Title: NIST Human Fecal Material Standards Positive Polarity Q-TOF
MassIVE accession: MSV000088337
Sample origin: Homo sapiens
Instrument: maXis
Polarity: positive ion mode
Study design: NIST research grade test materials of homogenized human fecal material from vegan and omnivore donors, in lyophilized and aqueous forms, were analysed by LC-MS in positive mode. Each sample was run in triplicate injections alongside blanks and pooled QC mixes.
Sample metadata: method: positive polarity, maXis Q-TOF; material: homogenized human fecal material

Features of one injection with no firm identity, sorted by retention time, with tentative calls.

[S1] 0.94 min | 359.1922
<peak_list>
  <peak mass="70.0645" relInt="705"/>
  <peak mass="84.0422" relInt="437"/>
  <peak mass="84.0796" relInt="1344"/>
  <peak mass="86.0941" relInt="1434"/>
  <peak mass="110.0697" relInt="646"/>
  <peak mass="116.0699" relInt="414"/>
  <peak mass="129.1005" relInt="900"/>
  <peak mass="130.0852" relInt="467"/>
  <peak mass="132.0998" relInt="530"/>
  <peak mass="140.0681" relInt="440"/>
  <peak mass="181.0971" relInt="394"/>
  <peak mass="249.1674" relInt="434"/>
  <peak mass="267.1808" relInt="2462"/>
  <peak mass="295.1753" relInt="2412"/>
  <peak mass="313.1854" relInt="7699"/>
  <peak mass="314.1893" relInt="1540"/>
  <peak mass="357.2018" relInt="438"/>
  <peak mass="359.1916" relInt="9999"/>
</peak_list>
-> Precursor loses CH2O2 to 313.1854, CH2O2 + H2O to 295.1753. Low-mass fragments fit 116.0699 C5H10NO2+, 84.0796 C5H10N+, 70.0645 C4H8N+.

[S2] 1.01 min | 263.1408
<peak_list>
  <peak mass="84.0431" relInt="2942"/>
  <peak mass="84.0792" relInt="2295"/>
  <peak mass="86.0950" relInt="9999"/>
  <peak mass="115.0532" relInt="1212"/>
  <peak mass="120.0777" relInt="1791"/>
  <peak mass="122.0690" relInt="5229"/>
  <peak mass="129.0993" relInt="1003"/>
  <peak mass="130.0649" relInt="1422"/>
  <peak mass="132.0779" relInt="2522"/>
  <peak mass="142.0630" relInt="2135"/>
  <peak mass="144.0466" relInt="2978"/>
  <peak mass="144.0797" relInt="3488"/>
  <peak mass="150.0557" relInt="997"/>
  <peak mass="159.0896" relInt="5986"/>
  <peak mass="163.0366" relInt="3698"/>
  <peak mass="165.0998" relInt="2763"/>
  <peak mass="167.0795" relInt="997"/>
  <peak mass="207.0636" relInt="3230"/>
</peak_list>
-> Low-mass fragments fit 130.0649 C9H8N+, 115.0532 C9H7+, 86.0950 C5H12N+, 84.0792 C5H10N+, 84.0431 C4H6NO+.

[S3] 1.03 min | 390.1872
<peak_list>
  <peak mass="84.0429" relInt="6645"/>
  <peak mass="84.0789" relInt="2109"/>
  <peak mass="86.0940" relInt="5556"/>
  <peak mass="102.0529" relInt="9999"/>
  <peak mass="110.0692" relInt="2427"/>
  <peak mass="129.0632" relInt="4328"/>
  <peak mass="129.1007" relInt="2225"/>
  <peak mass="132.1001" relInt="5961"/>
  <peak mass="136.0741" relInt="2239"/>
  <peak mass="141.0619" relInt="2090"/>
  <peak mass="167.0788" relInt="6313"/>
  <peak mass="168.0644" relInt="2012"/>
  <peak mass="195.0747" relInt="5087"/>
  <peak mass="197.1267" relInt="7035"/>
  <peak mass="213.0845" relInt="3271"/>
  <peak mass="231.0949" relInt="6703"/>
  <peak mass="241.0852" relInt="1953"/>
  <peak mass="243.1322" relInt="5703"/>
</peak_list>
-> [M+H]+ of C16H27N3O8; a weak lead is Glu-Glu-Ile, CCC(C)C(NC(=O)C(CCC(=O)O)NC(=O)C(N)CCC(=O)O)C(=O)O or something close to it.
Assigned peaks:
- 243.1322 C11H19N2O4+
- 241.0852 C15H13O3+
- 231.0949 C9H15N2O5+
- 213.0845 C9H13N2O4+
- 197.1267 C10H17N2O2+
- 195.0747 C9H11N2O3+
- 168.0644 C8H10NO3+
- 167.0788 C8H11N2O2+
- 136.0741 C8H10NO+
- 132.1001 C6H14NO2+
- 129.1007 C6H13N2O+
- 129.0632 C5H9N2O2+
- 110.0692 C5H8N3+
- 102.0529 C4H8NO2+
- 84.0789 C5H10N+
- 84.0429 C4H6NO+
Ranked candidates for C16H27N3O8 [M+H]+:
- Glu-Glu-Leu, CC(C)CC(NC(=O)C(CCC(=O)O)NC(=O)C(N)CCC(=O)O)C(=O)O: 0.30
- Glu-Glu-Ile, CCC(C)C(NC(=O)C(CCC(=O)O)NC(=O)C(N)CCC(=O)O)C(=O)O: 0.08
- none of these: 0.62

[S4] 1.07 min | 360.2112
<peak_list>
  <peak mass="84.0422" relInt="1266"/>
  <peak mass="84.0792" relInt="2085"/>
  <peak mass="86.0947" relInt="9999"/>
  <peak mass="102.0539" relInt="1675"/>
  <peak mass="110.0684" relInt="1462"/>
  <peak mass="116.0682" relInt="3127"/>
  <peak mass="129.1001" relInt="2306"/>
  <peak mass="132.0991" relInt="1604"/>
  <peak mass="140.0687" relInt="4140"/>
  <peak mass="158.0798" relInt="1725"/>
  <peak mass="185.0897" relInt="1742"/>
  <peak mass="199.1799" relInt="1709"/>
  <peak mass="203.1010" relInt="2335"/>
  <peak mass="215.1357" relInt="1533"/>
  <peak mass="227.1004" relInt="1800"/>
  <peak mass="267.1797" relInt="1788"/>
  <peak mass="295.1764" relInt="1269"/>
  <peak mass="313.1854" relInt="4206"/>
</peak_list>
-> Likely formula C16H29N3O6 ([M+H]+, ion C16H30N3O6+).
Assigned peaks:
- 227.1004 C10H15N2O4+
- 215.1357 C10H19N2O3+
- 203.1010 C8H15N2O4+
- 185.0897 C8H13N2O3+
- 158.0798 C7H12NO3+
- 140.0687 C7H10NO2+
- 132.0991 C6H14NO2+
- 129.1001 C6H13N2O+
- 116.0682 C5H10NO2+
- 102.0539 C4H8NO2+
- 86.0947 C5H12N+
- 84.0792 C5H10N+
- 84.0422 C4H6NO+

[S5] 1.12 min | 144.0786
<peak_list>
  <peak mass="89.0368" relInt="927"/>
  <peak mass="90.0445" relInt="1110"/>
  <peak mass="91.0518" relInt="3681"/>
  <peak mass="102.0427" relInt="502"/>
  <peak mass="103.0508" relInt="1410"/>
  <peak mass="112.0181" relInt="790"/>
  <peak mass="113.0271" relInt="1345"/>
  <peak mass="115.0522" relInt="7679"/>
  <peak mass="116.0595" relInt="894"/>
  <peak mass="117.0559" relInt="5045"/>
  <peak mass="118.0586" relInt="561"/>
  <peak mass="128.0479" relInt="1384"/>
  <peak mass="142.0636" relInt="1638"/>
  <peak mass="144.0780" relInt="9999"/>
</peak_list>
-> Low-mass fragments fit 142.0636 C10H8N+, 128.0479 C9H6N+.

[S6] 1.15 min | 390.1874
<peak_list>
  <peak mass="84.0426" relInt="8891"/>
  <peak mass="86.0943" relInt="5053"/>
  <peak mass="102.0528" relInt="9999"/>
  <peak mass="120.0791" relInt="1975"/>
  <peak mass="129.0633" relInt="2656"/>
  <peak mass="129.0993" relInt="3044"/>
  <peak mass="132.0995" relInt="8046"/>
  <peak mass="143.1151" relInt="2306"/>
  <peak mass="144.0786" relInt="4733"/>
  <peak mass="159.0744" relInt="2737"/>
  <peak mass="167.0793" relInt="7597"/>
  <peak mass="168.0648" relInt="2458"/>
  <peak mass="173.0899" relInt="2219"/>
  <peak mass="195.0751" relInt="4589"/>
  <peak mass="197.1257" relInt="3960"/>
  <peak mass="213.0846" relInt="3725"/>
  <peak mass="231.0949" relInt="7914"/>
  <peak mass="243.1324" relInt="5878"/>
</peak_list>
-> [M+H]+ of C16H27N3O8; a weak lead is Glu-Glu-Ile, CCC(C)C(NC(=O)C(CCC(=O)O)NC(=O)C(N)CCC(=O)O)C(=O)O or something close to it.
Assigned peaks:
- 243.1324 C11H19N2O4+
- 231.0949 C9H15N2O5+
- 213.0846 C9H13N2O4+
- 197.1257 C10H17N2O2+
- 195.0751 C9H11N2O3+
- 173.0899 C7H13N2O3+
- 168.0648 C8H10NO3+
- 167.0793 C8H11N2O2+
- 159.0744 C6H11N2O3+
- 144.0786 C10H10N+
- 143.1151 C7H15N2O+
- 132.0995 C6H14NO2+
- 129.0633 C5H9N2O2+
- 102.0528 C4H8NO2+
- 86.0943 C5H12N+
- 84.0426 C4H6NO+
Ranked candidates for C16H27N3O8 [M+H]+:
- Glu-Glu-Leu, CC(C)CC(NC(=O)C(CCC(=O)O)NC(=O)C(N)CCC(=O)O)C(=O)O: 0.30
- Glu-Glu-Ile, CCC(C)C(NC(=O)C(CCC(=O)O)NC(=O)C(N)CCC(=O)O)C(=O)O: 0.08
- none of these: 0.62

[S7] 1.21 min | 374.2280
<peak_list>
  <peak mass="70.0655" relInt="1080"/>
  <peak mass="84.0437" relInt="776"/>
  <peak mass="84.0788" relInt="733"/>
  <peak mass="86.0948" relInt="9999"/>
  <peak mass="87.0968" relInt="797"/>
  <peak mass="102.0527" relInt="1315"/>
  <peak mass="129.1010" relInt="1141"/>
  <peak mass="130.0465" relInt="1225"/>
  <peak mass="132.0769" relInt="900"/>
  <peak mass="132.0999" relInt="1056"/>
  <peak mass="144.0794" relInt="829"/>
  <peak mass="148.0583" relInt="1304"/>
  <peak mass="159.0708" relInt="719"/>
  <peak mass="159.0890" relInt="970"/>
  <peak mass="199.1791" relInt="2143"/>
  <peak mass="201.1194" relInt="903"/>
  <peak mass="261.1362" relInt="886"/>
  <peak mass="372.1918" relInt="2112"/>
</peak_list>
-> Likely formula C17H31N3O6 ([M+H]+, ion C17H32N3O6+).
Assigned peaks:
- 199.1791 C11H23N2O+
- 159.0890 C10H11N2+
- 148.0583 C5H10NO4+
- 144.0794 C10H10N+
- 132.0999 C6H14NO2+
- 129.1010 C6H13N2O+
- 102.0527 C4H8NO2+
- 86.0948 C5H12N+
- 84.0788 C5H10N+
- 84.0437 C4H6NO+
- 70.0655 C4H8N+
Ranked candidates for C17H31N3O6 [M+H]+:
- Leu-Leu-Glu, CC(C)CC(N)C(=O)NC(CC(C)C)C(=O)NC(CCC(=O)O)C(=O)O: 0.22
- Ile-Ile-Glu, CCC(C)C(N)C(=O)NC(C(=O)NC(CCC(=O)O)C(=O)O)C(C)CC: 0.09
- Ile-Glu-Ile, CCC(C)C(N)C(=O)NC(CCC(=O)O)C(=O)NC(C(=O)O)C(C)CC: 0.06
- Ile-Leu-Glu, CCC(C)C(N)C(=O)NC(CC(C)C)C(=O)NC(CCC(=O)O)C(=O)O: 0.06
- Leu-Ile-Glu, CCC(C)C(NC(=O)C(N)CC(C)C)C(=O)NC(CCC(=O)O)C(=O)O: 0.05
- none of these: 0.52

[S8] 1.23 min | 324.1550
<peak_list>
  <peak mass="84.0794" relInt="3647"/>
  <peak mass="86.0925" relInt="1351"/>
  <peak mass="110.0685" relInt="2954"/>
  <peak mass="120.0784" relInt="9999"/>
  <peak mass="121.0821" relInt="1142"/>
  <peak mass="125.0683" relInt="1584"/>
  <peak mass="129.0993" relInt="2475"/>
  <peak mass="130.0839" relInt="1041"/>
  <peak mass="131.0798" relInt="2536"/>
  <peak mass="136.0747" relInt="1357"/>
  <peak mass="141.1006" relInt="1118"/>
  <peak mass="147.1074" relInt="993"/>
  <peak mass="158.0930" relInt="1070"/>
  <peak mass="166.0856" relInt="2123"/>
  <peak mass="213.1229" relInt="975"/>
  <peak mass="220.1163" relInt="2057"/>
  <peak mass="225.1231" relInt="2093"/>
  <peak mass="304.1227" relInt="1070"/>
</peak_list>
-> [M+H]+ of C15H21N3O5; a weak lead is Ser-Ala-Phe, CC(NC(=O)C(N)CO)C(=O)NC(Cc1ccccc1)C(=O)O or something close to it. This scan alone may not settle the call.
Assigned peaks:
- 220.1163 C9H18NO5+
- 166.0856 C9H12NO2+
- 141.1006 C7H13N2O+
- 136.0747 C8H10NO+
- 131.0798 C5H11N2O2+
- 130.0839 C6H12NO2+
- 125.0683 C6H9N2O+
- 84.0794 C5H10N+
Ranked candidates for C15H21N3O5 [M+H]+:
- Ser-Ala-Phe, CC(NC(=O)C(N)CO)C(=O)NC(Cc1ccccc1)C(=O)O: 0.11
- Ala-Ser-Phe, CC(N)C(=O)NC(CO)C(=O)NC(Cc1ccccc1)C(=O)O: 0.05
- none of these: 0.84

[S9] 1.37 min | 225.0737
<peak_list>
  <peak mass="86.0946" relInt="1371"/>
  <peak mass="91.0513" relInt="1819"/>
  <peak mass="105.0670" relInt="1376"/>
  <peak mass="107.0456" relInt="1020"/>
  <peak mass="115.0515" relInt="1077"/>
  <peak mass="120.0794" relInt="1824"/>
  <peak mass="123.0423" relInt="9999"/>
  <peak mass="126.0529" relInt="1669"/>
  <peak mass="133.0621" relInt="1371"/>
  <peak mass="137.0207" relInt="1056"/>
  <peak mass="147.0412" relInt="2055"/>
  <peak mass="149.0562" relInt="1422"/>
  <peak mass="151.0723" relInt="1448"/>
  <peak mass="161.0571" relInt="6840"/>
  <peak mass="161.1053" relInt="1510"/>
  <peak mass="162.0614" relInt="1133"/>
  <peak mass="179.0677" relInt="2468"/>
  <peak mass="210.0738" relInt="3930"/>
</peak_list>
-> Precursor loses CH2O2 to 179.0677, CH2O2 + H2O to 161.0571, C2H2O3 to 151.0723.

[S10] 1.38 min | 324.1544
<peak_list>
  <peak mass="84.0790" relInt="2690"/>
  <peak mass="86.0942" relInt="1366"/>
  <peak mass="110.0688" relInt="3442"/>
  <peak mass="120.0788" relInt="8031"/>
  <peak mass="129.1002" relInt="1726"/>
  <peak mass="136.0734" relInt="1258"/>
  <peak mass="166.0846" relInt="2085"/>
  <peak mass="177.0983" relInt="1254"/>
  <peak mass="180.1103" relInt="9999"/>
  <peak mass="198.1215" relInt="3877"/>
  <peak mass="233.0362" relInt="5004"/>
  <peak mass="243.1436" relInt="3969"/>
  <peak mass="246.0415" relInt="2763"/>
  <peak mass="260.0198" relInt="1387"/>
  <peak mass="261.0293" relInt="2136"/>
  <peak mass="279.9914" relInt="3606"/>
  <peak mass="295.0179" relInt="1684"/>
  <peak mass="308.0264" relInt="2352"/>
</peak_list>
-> Likely formula C15H21N3O5 ([M+H]+, ion C15H22N3O5+). This scan alone may not settle the call.
Assigned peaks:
- 198.1215 C9H16N3O2+
- 180.1103 C9H14N3O+
- 166.0846 C9H12NO2+
- 136.0734 C8H10NO+
- 129.1002 C6H13N2O+
- 110.0688 C5H8N3+
- 86.0942 C5H12N+
- 84.0790 C5H10N+
Ranked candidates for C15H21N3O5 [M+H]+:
- Ser-Ala-Phe, CC(NC(=O)C(N)CO)C(=O)NC(Cc1ccccc1)C(=O)O: 0.18
- Ala-Ser-Phe, CC(N)C(=O)NC(CO)C(=O)NC(Cc1ccccc1)C(=O)O: 0.12
- Ser-Phe-Ala, CC(NC(=O)C(Cc1ccccc1)NC(=O)C(N)CO)C(=O)O: 0.05
- none of these: 0.65

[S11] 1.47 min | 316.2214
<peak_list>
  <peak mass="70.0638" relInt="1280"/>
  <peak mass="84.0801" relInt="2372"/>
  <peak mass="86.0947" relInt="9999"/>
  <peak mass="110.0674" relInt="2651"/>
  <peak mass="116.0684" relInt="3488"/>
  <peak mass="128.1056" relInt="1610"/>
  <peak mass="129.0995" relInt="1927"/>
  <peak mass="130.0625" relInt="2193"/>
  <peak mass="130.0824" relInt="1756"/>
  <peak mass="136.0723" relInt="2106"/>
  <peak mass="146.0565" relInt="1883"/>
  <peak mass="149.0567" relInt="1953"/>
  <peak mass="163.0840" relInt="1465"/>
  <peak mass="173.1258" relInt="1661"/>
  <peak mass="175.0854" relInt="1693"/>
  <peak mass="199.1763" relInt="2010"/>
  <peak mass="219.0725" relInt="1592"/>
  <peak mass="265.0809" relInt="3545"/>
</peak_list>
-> Tentative composition C15H30N3O4+. The call may need more than this one scan.
Assigned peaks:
- 173.1258 C8H17N2O2+
- 163.0840 C9H11N2O+
- 130.0625 C9H8N+
- 129.0995 C6H13N2O+
- 128.1056 C7H14NO+
- 116.0684 C5H10NO2+
- 86.0947 C5H12N+
- 84.0801 C5H10N+
- 70.0638 C4H8N+

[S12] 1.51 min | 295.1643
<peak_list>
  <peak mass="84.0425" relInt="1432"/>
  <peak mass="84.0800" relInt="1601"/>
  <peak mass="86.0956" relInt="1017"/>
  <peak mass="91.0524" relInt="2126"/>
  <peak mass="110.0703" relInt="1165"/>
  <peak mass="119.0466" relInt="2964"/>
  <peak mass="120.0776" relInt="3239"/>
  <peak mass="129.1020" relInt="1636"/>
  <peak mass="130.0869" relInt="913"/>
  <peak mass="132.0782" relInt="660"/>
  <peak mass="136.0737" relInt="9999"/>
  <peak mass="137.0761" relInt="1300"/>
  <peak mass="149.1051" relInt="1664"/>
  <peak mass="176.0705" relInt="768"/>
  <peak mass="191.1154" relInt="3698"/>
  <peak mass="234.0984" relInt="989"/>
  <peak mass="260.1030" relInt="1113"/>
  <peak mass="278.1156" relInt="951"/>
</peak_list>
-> Likely H-Tyr-Leu-OH, CC(C)CC(NC(=O)C(N)Cc1ccc(O)cc1)C(=O)O or a close isomer (C15H22N2O4, [M+H]+).
Assigned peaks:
- 191.1154 C11H15N2O+
- 149.1051 C9H13N2+
- 136.0737 C8H10NO+
- 132.0782 C9H10N+
- 129.1020 C6H13N2O+
- 119.0466 C8H7O+
- 91.0524 C7H7+
- 86.0956 C5H12N+
- 84.0800 C5H10N+
- 84.0425 C4H6NO+

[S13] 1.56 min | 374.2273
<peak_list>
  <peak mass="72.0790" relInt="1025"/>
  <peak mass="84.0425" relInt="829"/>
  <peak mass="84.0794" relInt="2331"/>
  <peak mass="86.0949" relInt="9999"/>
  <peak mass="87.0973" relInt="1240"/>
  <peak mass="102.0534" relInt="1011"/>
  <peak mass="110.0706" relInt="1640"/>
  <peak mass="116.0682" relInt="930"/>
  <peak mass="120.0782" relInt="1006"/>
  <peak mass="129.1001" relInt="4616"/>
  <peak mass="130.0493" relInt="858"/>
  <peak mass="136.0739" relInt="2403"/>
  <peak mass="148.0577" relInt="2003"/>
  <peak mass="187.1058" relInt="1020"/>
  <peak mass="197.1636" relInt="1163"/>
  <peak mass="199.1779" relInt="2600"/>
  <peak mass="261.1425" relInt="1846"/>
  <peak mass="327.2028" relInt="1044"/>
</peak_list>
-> Likely formula C17H31N3O6 ([M+H]+, ion C17H32N3O6+).
Assigned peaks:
- 261.1425 C11H21N2O5+
- 199.1779 C11H23N2O+
- 197.1636 C11H21N2O+
- 187.1058 C8H15N2O3+
- 148.0577 C5H10NO4+
- 136.0739 C8H10NO+
- 130.0493 C5H8NO3+
- 129.1001 C6H13N2O+
- 116.0682 C5H10NO2+
- 110.0706 C5H8N3+
- 102.0534 C4H8NO2+
- 86.0949 C5H12N+
- 84.0794 C5H10N+
- 84.0425 C4H6NO+
- 72.0790 C4H10N+
Ranked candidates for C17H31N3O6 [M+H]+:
- Leu-Leu-Glu, CC(C)CC(N)C(=O)NC(CC(C)C)C(=O)NC(CCC(=O)O)C(=O)O: 0.09
- Ile-Ile-Glu, CCC(C)C(N)C(=O)NC(C(=O)NC(CCC(=O)O)C(=O)O)C(C)CC: 0.05
- none of these: 0.86

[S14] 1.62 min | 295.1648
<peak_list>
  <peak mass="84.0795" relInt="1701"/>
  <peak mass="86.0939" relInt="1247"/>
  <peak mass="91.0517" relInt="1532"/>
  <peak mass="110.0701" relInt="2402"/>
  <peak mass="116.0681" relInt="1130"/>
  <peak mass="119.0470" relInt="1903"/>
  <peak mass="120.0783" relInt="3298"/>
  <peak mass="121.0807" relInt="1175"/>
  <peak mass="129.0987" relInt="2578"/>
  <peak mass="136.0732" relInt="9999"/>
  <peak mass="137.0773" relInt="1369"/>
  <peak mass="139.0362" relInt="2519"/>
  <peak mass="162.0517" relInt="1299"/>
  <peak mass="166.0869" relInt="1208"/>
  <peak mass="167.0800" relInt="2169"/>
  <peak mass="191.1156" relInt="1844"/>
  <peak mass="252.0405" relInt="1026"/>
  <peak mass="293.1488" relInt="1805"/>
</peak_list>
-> [M+H]+ of C15H22N2O4; a weak lead is H-Tyr-Ile-OH, CCC(C)C(NC(=O)C(N)Cc1ccc(O)cc1)C(=O)O or something close to it. Likely class: Carboxylic acids and derivatives.
Assigned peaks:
- 191.1156 C11H15N2O+
- 167.0800 C8H11N2O2+
- 139.0362 C7H7O3+
- 136.0732 C8H10NO+
- 119.0470 C8H7O+
- 116.0681 C5H10NO2+
- 84.0795 C5H10N+

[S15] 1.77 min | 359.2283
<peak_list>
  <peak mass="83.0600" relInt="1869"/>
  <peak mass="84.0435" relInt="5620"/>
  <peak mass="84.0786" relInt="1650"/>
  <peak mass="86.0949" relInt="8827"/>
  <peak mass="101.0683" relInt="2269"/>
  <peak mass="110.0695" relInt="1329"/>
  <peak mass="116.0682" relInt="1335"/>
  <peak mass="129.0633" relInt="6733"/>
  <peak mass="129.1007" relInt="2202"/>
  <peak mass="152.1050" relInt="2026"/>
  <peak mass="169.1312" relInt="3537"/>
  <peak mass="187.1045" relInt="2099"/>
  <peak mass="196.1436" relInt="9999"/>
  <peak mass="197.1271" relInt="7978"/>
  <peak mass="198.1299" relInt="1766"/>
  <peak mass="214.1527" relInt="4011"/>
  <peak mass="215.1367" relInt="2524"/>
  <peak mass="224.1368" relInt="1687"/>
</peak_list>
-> [M+H]+ of C16H30N4O5; a weak lead is Gln-Leu-Val, CC(C)CC(NC(=O)C(N)CCC(N)=O)C(=O)NC(C(=O)O)C(C)C or something close to it.
Assigned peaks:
- 224.1368 C11H18N3O2+
- 215.1367 C10H19N2O3+
- 214.1527 C10H20N3O2+
- 197.1271 C10H17N2O2+
- 187.1045 C8H15N2O3+
- 169.1312 C9H17N2O+
- 152.1050 C9H14NO+
- 129.1007 C6H13N2O+
- 129.0633 C5H9N2O2+
- 110.0695 C5H8N3+
- 86.0949 C5H12N+
- 84.0786 C5H10N+
- 84.0435 C4H6NO+
- 83.0600 C4H7N2+
Ranked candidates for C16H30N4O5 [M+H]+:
- Gln-Leu-Val, CC(C)CC(NC(=O)C(N)CCC(N)=O)C(=O)NC(C(=O)O)C(C)C: 0.15
- Gln-Ile-Val, CCC(C)C(NC(=O)C(N)CCC(N)=O)C(=O)NC(C(=O)O)C(C)C: 0.04
- none of these: 0.81

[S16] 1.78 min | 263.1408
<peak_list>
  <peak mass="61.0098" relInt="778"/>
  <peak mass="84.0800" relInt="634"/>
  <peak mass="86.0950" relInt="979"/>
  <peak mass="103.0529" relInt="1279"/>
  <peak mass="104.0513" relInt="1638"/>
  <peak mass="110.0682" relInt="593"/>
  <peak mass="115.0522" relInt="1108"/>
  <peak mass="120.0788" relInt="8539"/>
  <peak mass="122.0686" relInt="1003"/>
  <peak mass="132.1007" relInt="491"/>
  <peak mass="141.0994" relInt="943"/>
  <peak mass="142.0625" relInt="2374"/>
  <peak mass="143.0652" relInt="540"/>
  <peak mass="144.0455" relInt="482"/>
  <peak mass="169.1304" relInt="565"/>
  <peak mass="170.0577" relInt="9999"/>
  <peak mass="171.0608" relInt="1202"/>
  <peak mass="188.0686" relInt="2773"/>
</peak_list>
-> Low-mass fragments fit 103.0529 C8H7+, 86.0950 C5H12N+, 84.0800 C5H10N+.

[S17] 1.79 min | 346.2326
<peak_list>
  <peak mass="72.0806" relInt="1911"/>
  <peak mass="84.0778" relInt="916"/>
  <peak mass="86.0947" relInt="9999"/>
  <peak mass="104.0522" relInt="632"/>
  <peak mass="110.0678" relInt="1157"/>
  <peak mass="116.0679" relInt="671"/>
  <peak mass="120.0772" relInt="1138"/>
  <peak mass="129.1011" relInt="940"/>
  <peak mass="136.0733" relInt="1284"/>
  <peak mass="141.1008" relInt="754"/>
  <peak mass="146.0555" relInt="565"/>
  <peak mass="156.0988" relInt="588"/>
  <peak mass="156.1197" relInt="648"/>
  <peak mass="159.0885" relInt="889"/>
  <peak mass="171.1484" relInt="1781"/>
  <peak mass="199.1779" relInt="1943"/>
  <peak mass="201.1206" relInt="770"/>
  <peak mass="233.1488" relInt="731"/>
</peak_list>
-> Likely formula C16H31N3O5 ([M+H]+, ion C16H32N3O5+). This scan alone may not settle the call.
Assigned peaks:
- 201.1206 C9H17N2O3+
- 199.1779 C11H23N2O+
- 171.1484 C9H19N2O+
- 141.1008 C7H13N2O+
- 136.0733 C8H10NO+
- 129.1011 C6H13N2O+
- 86.0947 C5H12N+
- 72.0806 C4H10N+

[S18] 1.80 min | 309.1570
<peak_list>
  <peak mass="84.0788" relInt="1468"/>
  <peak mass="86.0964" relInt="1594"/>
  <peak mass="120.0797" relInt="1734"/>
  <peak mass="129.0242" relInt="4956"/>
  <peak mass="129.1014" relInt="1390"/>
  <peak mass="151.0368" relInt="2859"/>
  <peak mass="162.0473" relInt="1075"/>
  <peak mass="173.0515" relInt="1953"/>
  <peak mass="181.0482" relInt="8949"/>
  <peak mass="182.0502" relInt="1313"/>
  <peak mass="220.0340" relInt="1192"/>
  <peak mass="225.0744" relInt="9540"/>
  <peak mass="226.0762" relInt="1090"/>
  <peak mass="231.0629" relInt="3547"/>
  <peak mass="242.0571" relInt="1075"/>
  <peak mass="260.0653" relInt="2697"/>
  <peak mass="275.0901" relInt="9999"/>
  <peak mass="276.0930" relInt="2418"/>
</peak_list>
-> Low-mass fragments fit 86.0964 C5H12N+, 84.0788 C5H10N+.

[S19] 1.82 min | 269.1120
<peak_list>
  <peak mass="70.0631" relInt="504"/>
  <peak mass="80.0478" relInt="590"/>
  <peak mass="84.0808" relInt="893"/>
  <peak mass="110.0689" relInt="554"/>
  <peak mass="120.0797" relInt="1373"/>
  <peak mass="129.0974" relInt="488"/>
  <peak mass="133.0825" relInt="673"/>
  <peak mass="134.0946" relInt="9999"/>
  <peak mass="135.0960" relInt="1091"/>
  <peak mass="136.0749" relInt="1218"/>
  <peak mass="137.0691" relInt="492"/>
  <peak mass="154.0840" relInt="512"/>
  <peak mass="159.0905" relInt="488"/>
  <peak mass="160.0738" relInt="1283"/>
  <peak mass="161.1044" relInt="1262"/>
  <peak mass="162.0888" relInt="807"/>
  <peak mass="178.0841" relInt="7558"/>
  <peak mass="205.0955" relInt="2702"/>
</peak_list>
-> Likely formula C12H16N2O5 ([M+H]+, ion C12H17N2O5+). Likely class: Carboxylic acids and derivatives.
Assigned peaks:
- 205.0955 C11H13N2O2+ (loss of CH2O2 + H2O)
- 178.0841 C10H12NO2+ (loss of C2H5NO3)
- 162.0888 C10H12NO+
- 161.1044 C10H13N2+
- 160.0738 C10H10NO+
- 159.0905 C10H11N2+
- 154.0840 C8H12NO2+
- 137.0691 C7H9N2O+
- 136.0749 C8H10NO+
- 134.0946 C9H12N+
- 84.0808 C5H10N+
- 80.0478 C5H6N+
- 70.0631 C4H8N+
Ranked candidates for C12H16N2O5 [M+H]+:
- NC(CCCCn1c(C=O)ccc1C(=O)O)C(=O)O (in silico): 0.19
- none of these: 0.81

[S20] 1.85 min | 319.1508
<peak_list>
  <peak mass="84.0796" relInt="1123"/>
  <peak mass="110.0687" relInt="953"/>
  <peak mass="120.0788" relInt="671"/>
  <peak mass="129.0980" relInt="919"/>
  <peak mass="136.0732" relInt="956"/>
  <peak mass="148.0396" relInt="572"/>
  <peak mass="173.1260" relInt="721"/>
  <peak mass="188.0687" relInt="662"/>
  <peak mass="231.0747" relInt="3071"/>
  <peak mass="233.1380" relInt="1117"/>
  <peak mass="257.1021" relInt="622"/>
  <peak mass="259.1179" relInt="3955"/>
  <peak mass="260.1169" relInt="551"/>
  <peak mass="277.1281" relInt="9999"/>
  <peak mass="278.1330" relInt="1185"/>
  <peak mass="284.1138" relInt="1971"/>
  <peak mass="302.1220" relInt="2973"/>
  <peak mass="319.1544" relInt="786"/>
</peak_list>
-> Tentative composition C14H19N6O3+.
Assigned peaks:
- 302.1220 C14H16N5O3+ (loss of NH3)
- 277.1281 C13H17N4O3+ (loss of CH2N2)
- 259.1179 C13H15N4O2+ (loss of CH4N2O)
- 257.1021 C13H13N4O2+ (loss of CH6N2O)
- 233.1380 C12H17N4O+ (loss of C2H2N2O2)
- 231.0747 C12H11N2O3+ (loss of C2H8N4)
- 188.0687 C11H10NO2+
- 136.0732 C8H10NO+
- 84.0796 C5H10N+

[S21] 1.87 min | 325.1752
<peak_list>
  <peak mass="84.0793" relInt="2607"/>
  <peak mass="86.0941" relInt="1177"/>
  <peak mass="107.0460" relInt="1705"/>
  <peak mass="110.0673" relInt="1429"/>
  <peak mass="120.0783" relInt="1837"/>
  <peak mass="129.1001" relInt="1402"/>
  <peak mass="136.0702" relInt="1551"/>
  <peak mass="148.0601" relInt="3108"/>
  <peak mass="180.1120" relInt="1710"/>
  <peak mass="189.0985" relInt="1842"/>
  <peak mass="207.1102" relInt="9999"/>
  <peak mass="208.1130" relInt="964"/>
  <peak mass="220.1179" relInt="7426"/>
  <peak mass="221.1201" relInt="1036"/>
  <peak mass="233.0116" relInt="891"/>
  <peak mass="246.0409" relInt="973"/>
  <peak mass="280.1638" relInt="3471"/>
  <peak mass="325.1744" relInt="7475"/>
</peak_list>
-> Tentative composition C16H25N2O5+. This scan alone may not settle the call.
Assigned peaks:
- 325.1744 precursor
- 207.1102 C11H15N2O2+
- 148.0601 C5H10NO4+
- 129.1001 C6H13N2O+
- 84.0793 C5H10N+

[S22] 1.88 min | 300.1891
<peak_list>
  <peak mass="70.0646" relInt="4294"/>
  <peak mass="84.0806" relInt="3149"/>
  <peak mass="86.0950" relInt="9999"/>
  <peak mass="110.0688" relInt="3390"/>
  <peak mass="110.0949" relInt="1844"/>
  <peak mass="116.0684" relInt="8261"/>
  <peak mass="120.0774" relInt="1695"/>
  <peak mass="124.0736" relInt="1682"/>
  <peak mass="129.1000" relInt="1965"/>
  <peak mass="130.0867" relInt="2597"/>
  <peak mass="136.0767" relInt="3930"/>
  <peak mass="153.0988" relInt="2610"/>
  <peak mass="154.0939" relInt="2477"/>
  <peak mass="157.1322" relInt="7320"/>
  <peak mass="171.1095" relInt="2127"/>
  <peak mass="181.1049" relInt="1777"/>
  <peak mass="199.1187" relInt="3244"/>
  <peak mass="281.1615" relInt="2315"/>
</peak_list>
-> Tentative composition C14H26N3O4+. This scan alone may not settle the call.
Assigned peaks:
- 171.1095 C8H15N2O2+
- 157.1322 C8H17N2O+
- 129.1000 C6H13N2O+
- 124.0736 C7H10NO+
- 116.0684 C5H10NO2+
- 110.0949 C7H12N+
- 110.0688 C5H8N3+
- 86.0950 C5H12N+
- 84.0806 C5H10N+
- 70.0646 C4H8N+
Ranked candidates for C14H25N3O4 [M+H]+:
- Leu-Ala-Pro, CC(C)CC(N)C(=O)NC(C)C(=O)N1CCCC1C(=O)O: 0.14
- Ala-Ile-Pro, CCC(C)C(NC(=O)C(C)N)C(=O)N1CCCC1C(=O)O: 0.09
- Ile-Ala-Pro, CCC(C)C(N)C(=O)NC(C)C(=O)N1CCCC1C(=O)O: 0.07
- Ala-Leu-Pro, CC(C)CC(NC(=O)C(C)N)C(=O)N1CCCC1C(=O)O: 0.06
- none of these: 0.64

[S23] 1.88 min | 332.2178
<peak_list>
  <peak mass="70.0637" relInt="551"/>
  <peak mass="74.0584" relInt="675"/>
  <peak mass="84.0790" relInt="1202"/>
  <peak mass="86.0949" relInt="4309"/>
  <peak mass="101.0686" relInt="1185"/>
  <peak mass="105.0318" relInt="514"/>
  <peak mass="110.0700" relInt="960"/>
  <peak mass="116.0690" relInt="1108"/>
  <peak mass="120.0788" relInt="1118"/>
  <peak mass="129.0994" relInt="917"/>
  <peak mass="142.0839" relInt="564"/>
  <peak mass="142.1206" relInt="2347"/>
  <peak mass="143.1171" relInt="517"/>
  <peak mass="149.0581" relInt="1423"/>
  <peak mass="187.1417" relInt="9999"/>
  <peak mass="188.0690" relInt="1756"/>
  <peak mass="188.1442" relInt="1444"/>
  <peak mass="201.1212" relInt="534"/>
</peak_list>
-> Likely formula C15H29N3O5 ([M+H]+, ion C15H30N3O5+).
Assigned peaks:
- 201.1212 C9H17N2O3+
- 187.1417 C9H19N2O2+
- 149.0581 C9H9O2+
- 143.1171 C7H15N2O+
- 142.1206 C8H16NO+
- 142.0839 C7H12NO2+
- 116.0690 C5H10NO2+
- 110.0700 C5H8N3+
- 105.0318 C7H5O+
- 101.0686 C4H9N2O+
- 86.0949 C5H12N+
- 84.0790 C5H10N+
- 74.0584 C3H8NO+
- 70.0637 C4H8N+
Ranked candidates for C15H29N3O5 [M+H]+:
- Thr-Ile-Val, CCC(C)C(NC(=O)C(N)C(C)O)C(=O)NC(C(=O)O)C(C)C: 0.10
- Thr-Leu-Val, CC(C)CC(NC(=O)C(N)C(C)O)C(=O)NC(C(=O)O)C(C)C: 0.05
- none of these: 0.85

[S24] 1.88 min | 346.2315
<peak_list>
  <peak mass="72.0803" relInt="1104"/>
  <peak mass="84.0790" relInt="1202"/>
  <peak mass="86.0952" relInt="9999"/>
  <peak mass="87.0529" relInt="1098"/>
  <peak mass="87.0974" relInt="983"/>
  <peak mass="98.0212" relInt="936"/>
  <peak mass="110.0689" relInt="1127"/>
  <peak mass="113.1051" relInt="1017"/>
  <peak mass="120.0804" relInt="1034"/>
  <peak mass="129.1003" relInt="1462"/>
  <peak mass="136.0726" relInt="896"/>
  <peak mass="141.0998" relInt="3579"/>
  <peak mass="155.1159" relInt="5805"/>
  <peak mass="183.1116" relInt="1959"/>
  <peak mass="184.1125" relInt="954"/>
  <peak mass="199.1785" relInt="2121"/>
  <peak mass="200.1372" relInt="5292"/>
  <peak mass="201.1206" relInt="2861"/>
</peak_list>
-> Likely formula C16H31N3O5 ([M+H]+, ion C16H32N3O5+). This scan alone may not settle the call.
Assigned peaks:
- 201.1206 C9H17N2O3+
- 200.1372 C9H18N3O2+
- 199.1785 C11H23N2O+
- 183.1116 C9H15N2O2+
- 155.1159 C8H15N2O+
- 141.0998 C7H13N2O+
- 129.1003 C6H13N2O+
- 113.1051 C6H13N2+
- 110.0689 C5H8N3+
- 98.0212 C4H4NO2+
- 86.0952 C5H12N+
- 84.0790 C5H10N+
- 72.0803 C4H10N+

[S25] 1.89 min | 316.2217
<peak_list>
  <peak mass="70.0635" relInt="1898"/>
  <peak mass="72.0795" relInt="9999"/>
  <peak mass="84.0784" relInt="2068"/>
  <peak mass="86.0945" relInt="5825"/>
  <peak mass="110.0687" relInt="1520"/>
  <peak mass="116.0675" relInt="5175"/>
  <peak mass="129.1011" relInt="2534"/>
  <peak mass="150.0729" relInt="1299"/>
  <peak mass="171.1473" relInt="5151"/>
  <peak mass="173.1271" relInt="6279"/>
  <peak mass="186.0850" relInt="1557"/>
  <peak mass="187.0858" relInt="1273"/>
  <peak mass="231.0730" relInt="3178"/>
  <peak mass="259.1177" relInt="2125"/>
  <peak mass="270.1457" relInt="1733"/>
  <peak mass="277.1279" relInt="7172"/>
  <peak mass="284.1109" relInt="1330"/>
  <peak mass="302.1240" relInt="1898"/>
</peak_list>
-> Tentative composition C15H30N3O4+.
Assigned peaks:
- 186.0850 C7H12N3O3+
- 173.1271 C8H17N2O2+
- 171.1473 C9H19N2O+
- 129.1011 C6H13N2O+
- 110.0687 C5H8N3+
- 86.0945 C5H12N+
- 72.0795 C4H10N+
- 70.0635 C4H8N+
